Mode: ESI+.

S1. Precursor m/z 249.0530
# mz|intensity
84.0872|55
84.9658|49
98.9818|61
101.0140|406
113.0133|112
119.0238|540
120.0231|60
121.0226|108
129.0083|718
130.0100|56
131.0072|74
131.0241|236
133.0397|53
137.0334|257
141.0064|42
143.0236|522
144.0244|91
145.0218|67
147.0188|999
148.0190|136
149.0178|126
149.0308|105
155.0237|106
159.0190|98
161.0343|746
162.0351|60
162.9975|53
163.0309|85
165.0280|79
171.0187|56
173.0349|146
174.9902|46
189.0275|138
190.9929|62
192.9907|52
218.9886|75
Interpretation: Likely calcium adduct ion: CaC11H14N2Cl+. Elutes at 21 s.

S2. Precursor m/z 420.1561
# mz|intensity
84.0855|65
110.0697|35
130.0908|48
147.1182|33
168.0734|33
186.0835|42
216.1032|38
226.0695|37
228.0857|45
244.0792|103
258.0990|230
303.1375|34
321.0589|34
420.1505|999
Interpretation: Fragments with one fitting formula: 147.1182 C11H15+. Elutes at 39 s.

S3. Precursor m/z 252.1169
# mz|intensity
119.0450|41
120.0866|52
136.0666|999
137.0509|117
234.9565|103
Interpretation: Formula candidates: C12H18N3OS+, score 0.09. Elutes at 50 s.

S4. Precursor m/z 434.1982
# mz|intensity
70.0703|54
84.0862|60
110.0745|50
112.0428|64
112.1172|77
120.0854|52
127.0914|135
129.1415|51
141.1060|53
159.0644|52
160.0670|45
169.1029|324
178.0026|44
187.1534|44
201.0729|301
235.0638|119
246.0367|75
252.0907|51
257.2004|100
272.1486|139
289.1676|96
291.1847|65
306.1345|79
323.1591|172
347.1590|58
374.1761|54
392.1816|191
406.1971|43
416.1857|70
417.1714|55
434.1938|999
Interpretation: Formula candidates: C21H28N3O7+, score 0.15. Losses from the precursor: NH3 to 417.1714, H2O to 416.1857, C2H4O2 to 374.1761. Fragments with one fitting formula: 169.1029 C13H13+. Elutes at 51 s.

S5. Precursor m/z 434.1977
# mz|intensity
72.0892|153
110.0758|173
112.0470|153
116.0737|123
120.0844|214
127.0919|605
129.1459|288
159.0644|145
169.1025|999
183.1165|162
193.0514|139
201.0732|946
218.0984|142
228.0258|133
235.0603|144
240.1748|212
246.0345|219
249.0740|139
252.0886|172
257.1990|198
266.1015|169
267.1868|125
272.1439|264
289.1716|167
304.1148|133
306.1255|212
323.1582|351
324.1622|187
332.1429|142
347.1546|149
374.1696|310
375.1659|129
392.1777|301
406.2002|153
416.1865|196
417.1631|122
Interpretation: Losses from the precursor: H2O to 416.1865, C6H10O5 to 272.1439. Fragments with one fitting formula: 169.1025 C13H13+. Elutes at 53 s.

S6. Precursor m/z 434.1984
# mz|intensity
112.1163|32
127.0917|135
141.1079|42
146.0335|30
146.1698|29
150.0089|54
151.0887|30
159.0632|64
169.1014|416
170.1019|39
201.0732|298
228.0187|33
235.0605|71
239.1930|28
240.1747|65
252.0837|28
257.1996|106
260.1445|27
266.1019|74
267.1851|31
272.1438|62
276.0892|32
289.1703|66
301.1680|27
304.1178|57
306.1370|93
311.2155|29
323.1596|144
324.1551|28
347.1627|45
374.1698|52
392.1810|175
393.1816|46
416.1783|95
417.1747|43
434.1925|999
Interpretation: Losses from the precursor: NH3 to 417.1747, C6H10O5 to 272.1438. Elutes at 61 s.

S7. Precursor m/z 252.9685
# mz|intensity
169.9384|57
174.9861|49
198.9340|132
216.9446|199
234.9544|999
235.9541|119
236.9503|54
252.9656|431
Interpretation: Likely inorganic or metal-containing ion. Elutes at 92 s.

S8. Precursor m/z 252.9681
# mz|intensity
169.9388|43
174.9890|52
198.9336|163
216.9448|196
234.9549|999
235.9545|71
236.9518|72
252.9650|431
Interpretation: Likely inorganic or metal-containing ion. Elutes at 128 s.

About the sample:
Organism: Mus musculus
Acquired on: impact
Study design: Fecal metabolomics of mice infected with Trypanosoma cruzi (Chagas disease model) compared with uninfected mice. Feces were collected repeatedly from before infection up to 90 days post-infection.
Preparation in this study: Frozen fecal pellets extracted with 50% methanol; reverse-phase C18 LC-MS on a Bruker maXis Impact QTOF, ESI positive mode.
Material: feces
Health: Chagas disease (infected)
Time: day 24 post-infection
Infection phase: post
Extract: 50% methanol
Treatment: Trypanosoma cruzi infection (CL+Luc)
Method: LC-MS C18 positive ESI, maXis Impact
Latitude and longitude as deposited: 32.84 N, 117.26 W
